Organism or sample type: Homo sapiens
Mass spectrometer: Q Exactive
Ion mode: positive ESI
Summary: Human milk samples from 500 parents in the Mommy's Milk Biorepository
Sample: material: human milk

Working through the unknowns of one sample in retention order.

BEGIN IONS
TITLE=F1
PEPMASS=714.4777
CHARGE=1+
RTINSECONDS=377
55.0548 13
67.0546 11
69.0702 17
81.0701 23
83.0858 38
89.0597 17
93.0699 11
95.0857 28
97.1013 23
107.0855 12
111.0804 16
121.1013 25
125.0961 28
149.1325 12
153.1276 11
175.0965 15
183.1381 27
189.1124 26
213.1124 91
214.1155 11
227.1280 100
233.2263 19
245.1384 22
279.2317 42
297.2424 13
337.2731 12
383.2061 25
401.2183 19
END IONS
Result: Best ion formula, uncertain: C38H68NO11+.
Peak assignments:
- 401.2183: C20H33O8+
- 383.2061: C20H31O7+
- 337.2731: C21H37O3+
- 297.2424: C18H33O3+
- 279.2317: C18H31O2+
- 245.1384: C12H21O5+
- 233.2263: C17H29+
- 227.1280: C12H19O4+
- 213.1124: C11H17O4+
- 189.1124: C9H17O4+
- 183.1381: C11H19O2+
- 175.0965: C8H15O4+
- 153.1276: C10H17O+
- 149.1325: C11H17+
- 125.0961: C8H13O+
- 121.1013: C9H13+
- 111.0804: C7H11O+
- 107.0855: C8H11+
- 97.1013: C7H13+
- 95.0857: C7H11+
- 93.0699: C7H9+
- 83.0858: C6H11+
- 81.0701: C6H9+
- 69.0702: C5H9+
- 67.0546: C5H7+
- 55.0548: C4H7+

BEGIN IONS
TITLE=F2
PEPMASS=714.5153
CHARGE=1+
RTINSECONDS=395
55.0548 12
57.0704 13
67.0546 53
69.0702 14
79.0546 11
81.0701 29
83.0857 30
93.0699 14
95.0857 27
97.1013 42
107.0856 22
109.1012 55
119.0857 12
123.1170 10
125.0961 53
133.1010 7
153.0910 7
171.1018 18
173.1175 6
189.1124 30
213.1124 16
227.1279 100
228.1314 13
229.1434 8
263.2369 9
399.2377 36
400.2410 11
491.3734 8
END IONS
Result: Best ion formula, uncertain: C39H72NO10+.
Peak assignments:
- 491.3734: C30H51O5+
- 399.2377: C21H35O7+
- 263.2369: C18H31O+
- 229.1434: C12H21O4+
- 227.1279: C12H19O4+
- 213.1124: C11H17O4+
- 189.1124: C9H17O4+
- 173.1175: C9H17O3+
- 171.1018: C9H15O3+
- 153.0910: C9H13O2+
- 133.1010: C10H13+
- 125.0961: C8H13O+
- 123.1170: C9H15+
- 119.0857: C9H11+
- 109.1012: C8H13+
- 107.0856: C8H11+
- 97.1013: C7H13+
- 95.0857: C7H11+
- 93.0699: C7H9+
- 83.0857: C6H11+
- 81.0701: C6H9+
- 79.0546: C6H7+
- 69.0702: C5H9+
- 67.0546: C5H7+
- 57.0704: C4H9+
- 55.0548: C4H7+

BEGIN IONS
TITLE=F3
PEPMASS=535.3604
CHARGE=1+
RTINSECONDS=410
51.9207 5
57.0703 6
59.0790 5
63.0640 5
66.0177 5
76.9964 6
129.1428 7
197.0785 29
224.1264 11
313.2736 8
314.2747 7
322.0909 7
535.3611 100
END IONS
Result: Best ion formula, uncertain: C29H52NaO7+.
Peak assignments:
- 535.3611: C29H52NaO7+ precursor
- 313.2736: C19H37O3+
- 197.0785: C8H14NaO4+
- 57.0703: C4H9+

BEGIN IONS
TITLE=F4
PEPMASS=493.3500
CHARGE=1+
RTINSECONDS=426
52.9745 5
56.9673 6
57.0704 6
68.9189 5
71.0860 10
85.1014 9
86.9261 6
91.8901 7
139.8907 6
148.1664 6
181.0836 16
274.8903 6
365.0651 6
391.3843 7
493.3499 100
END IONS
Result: Best ion formula, uncertain: C27H50NaO6+.

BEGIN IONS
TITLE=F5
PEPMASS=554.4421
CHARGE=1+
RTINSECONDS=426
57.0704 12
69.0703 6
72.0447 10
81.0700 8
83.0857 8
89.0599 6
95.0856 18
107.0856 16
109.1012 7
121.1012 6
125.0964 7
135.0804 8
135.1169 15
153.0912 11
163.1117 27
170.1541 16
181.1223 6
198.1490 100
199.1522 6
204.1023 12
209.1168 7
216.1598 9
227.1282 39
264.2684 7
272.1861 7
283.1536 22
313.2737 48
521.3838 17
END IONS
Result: Best ion formula, uncertain: C32H60NO6+.
Peak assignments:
- 313.2737: C19H37O3+
- 283.1536: C15H23O5+
- 272.1861: C14H26NO4+
- 264.2684: C18H34N+
- 227.1282: C12H19O4+
- 216.1598: C11H22NO3+
- 209.1168: C12H17O3+
- 204.1023: C12H14NO2+
- 198.1490: C11H20NO2+
- 181.1223: C11H17O2+
- 170.1541: C10H20NO+
- 163.1117: C11H15O+
- 153.0912: C9H13O2+
- 135.1169: C10H15+
- 135.0804: C9H11O+
- 125.0964: C8H13O+
- 121.1012: C9H13+
- 109.1012: C8H13+
- 107.0856: C8H11+
- 95.0856: C7H11+
- 83.0857: C6H11+
- 81.0700: C6H9+
- 72.0447: C3H6NO+
- 69.0703: C5H9+
- 57.0704: C4H9+

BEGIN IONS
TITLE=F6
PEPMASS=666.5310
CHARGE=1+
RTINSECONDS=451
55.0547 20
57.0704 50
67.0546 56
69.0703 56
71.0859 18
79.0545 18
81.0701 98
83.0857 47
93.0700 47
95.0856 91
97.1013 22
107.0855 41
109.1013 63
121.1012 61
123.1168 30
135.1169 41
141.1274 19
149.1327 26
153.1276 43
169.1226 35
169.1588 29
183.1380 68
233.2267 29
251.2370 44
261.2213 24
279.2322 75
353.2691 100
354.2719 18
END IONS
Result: Best ion formula, uncertain: C39H72NO7+.
Peak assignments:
- 353.2691: C21H37O4+
- 279.2322: C18H31O2+
- 261.2213: C18H29O+
- 251.2370: C17H31O+
- 233.2267: C17H29+
- 183.1380: C11H19O2+
- 169.1588: C11H21O+
- 169.1226: C10H17O2+
- 153.1276: C10H17O+
- 149.1327: C11H17+
- 141.1274: C9H17O+
- 135.1169: C10H15+
- 123.1168: C9H15+
- 121.1012: C9H13+
- 109.1013: C8H13+
- 107.0855: C8H11+
- 97.1013: C7H13+
- 95.0856: C7H11+
- 93.0700: C7H9+
- 83.0857: C6H11+
- 81.0701: C6H9+
- 79.0545: C6H7+
- 71.0859: C5H11+
- 69.0703: C5H9+
- 67.0546: C5H7+
- 57.0704: C4H9+
- 55.0547: C4H7+
